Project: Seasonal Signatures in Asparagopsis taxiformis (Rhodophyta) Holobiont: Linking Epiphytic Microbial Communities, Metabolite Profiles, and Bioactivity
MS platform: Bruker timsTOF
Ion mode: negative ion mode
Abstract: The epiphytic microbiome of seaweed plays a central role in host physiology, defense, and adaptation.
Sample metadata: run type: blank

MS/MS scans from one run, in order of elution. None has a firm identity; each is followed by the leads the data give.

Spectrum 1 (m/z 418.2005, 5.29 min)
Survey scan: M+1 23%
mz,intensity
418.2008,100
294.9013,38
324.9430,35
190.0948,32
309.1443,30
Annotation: Best ion formula, uncertain: C22H24N7O2-.

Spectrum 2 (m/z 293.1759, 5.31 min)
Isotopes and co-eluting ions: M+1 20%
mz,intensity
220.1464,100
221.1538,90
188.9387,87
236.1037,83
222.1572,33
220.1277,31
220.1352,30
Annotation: Composition C17H25O4-; not identified further. This scan alone may not settle the call.

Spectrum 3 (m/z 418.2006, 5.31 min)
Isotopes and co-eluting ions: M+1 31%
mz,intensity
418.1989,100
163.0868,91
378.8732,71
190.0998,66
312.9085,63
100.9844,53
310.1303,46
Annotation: Ion C22H24N7O2-, likely [M-H]- of C22H25N7O2; structure open. This scan alone may not settle the call. (p = 0.71).
Structure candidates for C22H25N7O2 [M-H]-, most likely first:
  Cn1cc(-c2[nH]c3cc(NC(=O)C(N)C4CCCCC4)cc4c3c2C=NNC4=O)cn1 (28%)
  none of these (72%)

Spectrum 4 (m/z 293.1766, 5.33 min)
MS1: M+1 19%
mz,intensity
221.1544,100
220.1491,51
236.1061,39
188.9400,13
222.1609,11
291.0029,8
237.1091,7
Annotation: Ion C17H25O4-, likely [M-H]- of C17H26O4; structure open. This scan alone may not settle the call. (p = 0.73).
Structure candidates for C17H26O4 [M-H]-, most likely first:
  6-Gingerol, CCCCCC(O)CC(=O)CCc1ccc(O)c(OC)c1 (27%)
  Embelin, CCCCCCCC=CCCc1c(O)c(O)cc(O)c1O (5%)
  none of these (68%)

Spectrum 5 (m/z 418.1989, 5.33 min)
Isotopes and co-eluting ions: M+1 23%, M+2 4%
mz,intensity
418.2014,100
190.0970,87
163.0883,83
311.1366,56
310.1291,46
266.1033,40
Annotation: Ion C22H24N7O2-, likely [M-H]- of C22H25N7O2; structure open. This scan alone may not settle the call. (p = 0.71).
Structure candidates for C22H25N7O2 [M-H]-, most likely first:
  Cn1cc(-c2[nH]c3cc(NC(=O)C(N)C4CCCCC4)cc4c3c2C=NNC4=O)cn1 (28%)
  none of these (72%)

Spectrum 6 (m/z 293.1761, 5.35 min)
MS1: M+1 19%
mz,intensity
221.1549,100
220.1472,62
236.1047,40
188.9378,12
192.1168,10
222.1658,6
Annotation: [M-H]- of C17H26O4; a weak lead is CC(C)(C)C1=CC(O)(CCC(=O)O)C=C(C(C)(C)C)C1=O or something close to it. (p = 0.52).
Structure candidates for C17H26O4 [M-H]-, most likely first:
  CC(C)(C)C1=CC(O)(CCC(=O)O)C=C(C(C)(C)C)C1=O (44%)
  2-(3,5-ditert-butyl-4-hydroxyphenoxy)propanoic acid, CC(Oc1cc(C(C)(C)C)c(O)c(C(C)(C)C)c1)C(=O)O (10%)
  none of these (46%)

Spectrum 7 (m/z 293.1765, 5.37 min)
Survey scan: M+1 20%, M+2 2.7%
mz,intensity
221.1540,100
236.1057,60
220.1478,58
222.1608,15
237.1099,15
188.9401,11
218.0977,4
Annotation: [M-H]- of C17H26O4; a weak lead is CC(C)(C)C1=CC(O)(CCC(=O)O)C=C(C(C)(C)C)C1=O or something close to it. (p = 0.51).
Structure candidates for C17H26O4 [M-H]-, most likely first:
  CC(C)(C)C1=CC(O)(CCC(=O)O)C=C(C(C)(C)C)C1=O (43%)
  2-(3,5-ditert-butyl-4-hydroxyphenoxy)propanoic acid, CC(Oc1cc(C(C)(C)C)c(O)c(C(C)(C)C)c1)C(=O)O (10%)
  none of these (47%)

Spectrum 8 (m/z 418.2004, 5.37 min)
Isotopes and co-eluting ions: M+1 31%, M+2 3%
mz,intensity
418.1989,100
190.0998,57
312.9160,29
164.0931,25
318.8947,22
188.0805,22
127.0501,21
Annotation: Best ion formula, uncertain: C22H24N7O2-. This scan alone may not settle the call.
